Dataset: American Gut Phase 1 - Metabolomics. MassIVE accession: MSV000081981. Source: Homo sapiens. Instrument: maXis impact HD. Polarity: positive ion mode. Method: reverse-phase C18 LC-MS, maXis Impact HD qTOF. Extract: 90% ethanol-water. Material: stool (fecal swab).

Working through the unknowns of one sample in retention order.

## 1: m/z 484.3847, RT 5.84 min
[467.3574,1000] "C24H51O8+ (NH3 lost)"
[327.2009,812] "C14H31O8+ (C10H23N lost)"
[484.3827,616] "C24H54NO8+ precursor"
[89.0599,552] "C4H9O2+"
[133.0861,501] "C6H13O3+"
[177.1105,267]
[468.3618,256]
[141.1684,82]
[85.0995,81]
[482.7971,61]
[221.1361,55]
[239.1493,52] "C10H23O6+"
[273.2395,52]
[328.2092,49]
Interpretation: Tentatively CCCCCCCCCCOCCOCCOCCOCCOCCOCCOCCO or a related isomer (C24H50O8, [M+NH4]+).
Possible structures for C24H50O8 [M+NH4]+ (probability): 0.57 CCCCCCCCCCOCCOCCOCCOCCOCCOCCOCCO; 0.06 CC(C)CCCCCCCOCCOCCOCCOCCOCCOCCOCCO; 0.37 not listed

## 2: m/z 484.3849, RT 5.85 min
[467.3589,1000] "C24H51O8+ (NH3 lost)"
[484.3824,840] "C24H54NO8+ precursor"
[327.2035,589]
[133.0862,495] "C6H13O3+"
[89.0596,336] "C4H9O2+"
[468.3587,287]
[177.1110,219]
[141.1636,118] "C10H21+"
[328.2094,85]
[469.3615,63]
[221.1418,61]
[283.1746,61] "C12H27O7+"
[239.1436,53]
[273.2406,51]
Interpretation: C24H54NO8+; most likely C24H50O8 as [M+NH4]+. No structure assigned. This scan alone may not settle the call.
Possible structures for C24H50O8 [M+NH4]+ (probability): 0.24 CCCCCCCCCCOCCOCCOCCOCCOCCOCCOCCO; 0.04 CCCCCCCCCCC(O)COCCOCCOCCOCCOCCOCCO; 0.72 not listed

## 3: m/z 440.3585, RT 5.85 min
[423.3330,1000] "C22H47O7+ (NH3 lost)"
[283.1752,896] "C12H27O7+ (C10H23N lost)"
[89.0595,482] "C4H9O2+"
[440.3594,365] "C22H50NO7+ precursor"
[133.0867,279] "C6H13O3+"
[424.3357,192]
[177.1116,154] "C8H17O4+"
[284.1779,96]
[239.1495,64] "C10H23O6+"
[438.2500,63]
[221.1369,55]
[141.1643,52] "C10H21+"
[85.1003,51] "C6H13+"
[90.0640,51]
Interpretation: Tentatively CCCCCCCCCCOCCOCCOCCOCCOCCOCCO or a related isomer (C22H46O7, [M+NH4]+).
Possible structures for C22H46O7 [M+NH4]+ (probability): 0.42 CCCCCCCCCCOCCOCCOCCOCCOCCOCCO; 0.05 CCCCCCCCC(C)OCCOCCOCCOCCOCCOCCO (in silico); 0.05 CCCCCC(CCC)COCCOCCOCCOCCOCCOCCO; 0.48 not listed

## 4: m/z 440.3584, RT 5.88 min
[423.3311,1000] "C22H47O7+ (NH3 lost)"
[283.1753,437] "C12H27O7+ (C10H23N lost)"
[89.0585,430]
[440.3536,337] "C22H50NO7+ precursor"
[177.1648,316]
[379.2073,303]
[424.3329,241]
[133.0849,174] "C6H13O3+"
[438.2512,129]
[135.1152,128]
[438.3305,126]
[177.1130,121] "C8H17O4+"
[85.1008,78] "C6H13+"
[380.2151,70]
Interpretation: C22H50NO7+; most likely C22H46O7 as [M+NH4]+. No structure assigned. This scan alone may not settle the call.
Possible structures for C22H46O7 [M+NH4]+ (probability): 0.37 CCCCCCCCCCOCCOCCOCCOCCOCCOCCO; 0.04 CCCCCCCCC(C)OCCOCCOCCOCCOCCOCCO (in silico); 0.04 CCCCCC(CCC)COCCOCCOCCOCCOCCOCCO; 0.55 not listed

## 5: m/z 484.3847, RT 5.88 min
[467.3567,1000] "C24H51O8+ (NH3 lost)"
[484.3864,542] "C24H54NO8+ precursor"
[327.2026,442] "C14H31O8+ (C10H23N lost)"
[89.0591,403] "C4H9O2+"
[177.1094,207]
[133.0854,181] "C6H13O3+"
[468.3632,179]
[239.1513,112] "C13H21NO3+•"
[283.1801,98]
[328.2092,75]
[229.2180,68]
[310.3166,58]
[467.2775,50]
[273.2476,49]
Interpretation: Tentatively CCCCCCCCCCOCCOCCOCCOCCOCCOCCOCCO or a related isomer (C24H50O8, [M+NH4]+).
Possible structures for C24H50O8 [M+NH4]+ (probability): 0.56 CCCCCCCCCCOCCOCCOCCOCCOCCOCCOCCO; 0.06 CC(C)CCCCCCCOCCOCCOCCOCCOCCOCCOCCO; 0.38 not listed

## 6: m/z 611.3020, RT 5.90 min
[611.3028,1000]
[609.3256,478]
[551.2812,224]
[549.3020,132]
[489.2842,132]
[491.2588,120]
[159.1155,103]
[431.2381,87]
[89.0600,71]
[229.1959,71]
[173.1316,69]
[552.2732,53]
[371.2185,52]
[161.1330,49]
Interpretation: Best ion formula, uncertain: C29H48NaO12+. This scan alone may not settle the call.

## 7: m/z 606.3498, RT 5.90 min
[229.1955,1000] "C17H25+"
[529.3017,605] "C27H45O10+ (C2H7NO2 lost)"
[173.1348,428]
[349.2369,389] "C21H33O4+"
[530.2980,318]
[287.2395,290]
[549.3000,265]
[527.3284,211]
[603.4022,208]
[147.1169,204] "C11H15+"
[159.1153,201]
[604.3931,199]
[289.2199,197]
[407.2816,197] "C27H37NO2+•"
Interpretation: Best ion formula, uncertain: C29H52NO12+. This scan alone may not settle the call.

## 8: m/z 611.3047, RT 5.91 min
[611.3036,1000] "C29H48NaO12+ precursor"
[609.3272,265]
[551.2819,222] "C27H44NaO10+ (C2H4O2 lost)"
[491.2603,158] "C25H40NaO8+ (C4H8O4 lost)"
[431.2418,126] "C23H36NaO6+ (C6H12O6 lost)"
[549.3110,70]
[552.2827,62]
[229.2000,59]
[371.2272,48] "C16H35O9+"
[608.3069,43]
[147.1161,36] "C11H15+"
[131.0838,31]
[550.3000,31] "C26H46O12+•"
[121.1012,27] "C9H13+"
Interpretation: Best ion formula, uncertain: C29H48NaO12+. This scan alone may not settle the call.

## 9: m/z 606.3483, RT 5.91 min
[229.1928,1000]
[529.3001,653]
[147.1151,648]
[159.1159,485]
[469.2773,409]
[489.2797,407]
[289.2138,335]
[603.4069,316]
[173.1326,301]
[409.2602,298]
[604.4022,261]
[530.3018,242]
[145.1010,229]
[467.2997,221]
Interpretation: Best ion formula, uncertain: C29H52NO12+. This scan alone may not settle the call.

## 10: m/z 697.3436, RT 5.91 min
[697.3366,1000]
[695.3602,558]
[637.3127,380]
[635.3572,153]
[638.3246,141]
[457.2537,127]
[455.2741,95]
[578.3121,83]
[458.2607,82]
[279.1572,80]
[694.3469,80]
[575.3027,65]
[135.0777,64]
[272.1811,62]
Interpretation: Best ion formula, uncertain: C33H54NaO14+. This scan alone may not settle the call.

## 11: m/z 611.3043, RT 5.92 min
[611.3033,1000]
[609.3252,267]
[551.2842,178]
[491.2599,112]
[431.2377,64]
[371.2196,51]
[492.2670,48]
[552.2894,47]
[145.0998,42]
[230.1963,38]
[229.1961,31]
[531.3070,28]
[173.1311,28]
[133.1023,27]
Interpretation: Best ion formula, uncertain: C29H48NaO12+. This scan alone may not settle the call.

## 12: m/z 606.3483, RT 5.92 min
[229.1951,1000] "C17H25+"
[529.3002,724] "C27H45O10+ (C2H7NO2 lost)"
[147.1158,391] "C11H15+"
[469.2788,307] "C25H41O8+ (C4H11NO4 lost)"
[409.2558,303]
[603.4072,303]
[606.3498,235] "C29H52NO12+ precursor"
[173.1345,217]
[159.1171,213] "C12H15+"
[289.2166,202] "C19H29O2+"
[349.2371,171] "C21H33O4+"
[131.0855,142] "C10H11+"
[230.1952,129]
[187.1488,127] "C14H19+"
Interpretation: Best ion formula, uncertain: C29H52NO12+. This scan alone may not settle the call.

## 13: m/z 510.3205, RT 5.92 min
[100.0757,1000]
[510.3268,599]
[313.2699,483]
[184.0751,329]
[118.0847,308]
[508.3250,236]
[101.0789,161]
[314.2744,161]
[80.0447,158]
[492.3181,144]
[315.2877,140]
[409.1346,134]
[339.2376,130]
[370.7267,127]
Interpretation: By mass alone: 100.0757 C5H10NO+. No confident formula. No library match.

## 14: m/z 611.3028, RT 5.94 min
[611.3035,1000] "C29H48NaO12+ precursor"
[551.2828,165] "C27H44NaO10+ (C2H4O2 lost)"
[609.3232,146]
[491.2643,84] "C27H39O8+ (C2H9NaO4 lost)"
[431.2424,55]
[229.1957,54] "C17H25+"
[371.2161,54]
[549.3049,53] "C28H46NaO9+ (CH2O3 lost)"
[552.2843,46]
[147.1163,32] "C11H15+"
[87.0440,28] "C4H7O2+"
[432.2455,23]
[531.3117,21]
[230.1976,20]
Interpretation: Best ion formula, uncertain: C29H48NaO12+. This scan alone may not settle the call.

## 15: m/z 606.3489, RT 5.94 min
[529.2993,1000] "C27H45O10+ (C2H7NO2 lost)"
[229.1941,932] "C17H25+"
[173.1328,484] "C13H17+"
[469.2801,460] "C25H41O8+ (C4H11NO4 lost)"
[289.2162,388] "C19H29O2+"
[349.2362,381] "C21H33O4+"
[147.1168,344] "C11H15+"
[603.4072,335]
[409.2598,255] "C23H37O6+ (C6H15NO6 lost)"
[121.1033,247]
[530.3038,246]
[230.1977,237]
[606.3455,225] "C29H52NO12+ precursor"
[117.0703,213] "C9H9+"
Interpretation: Best ion formula, uncertain: C29H52NO12+. This scan alone may not settle the call.
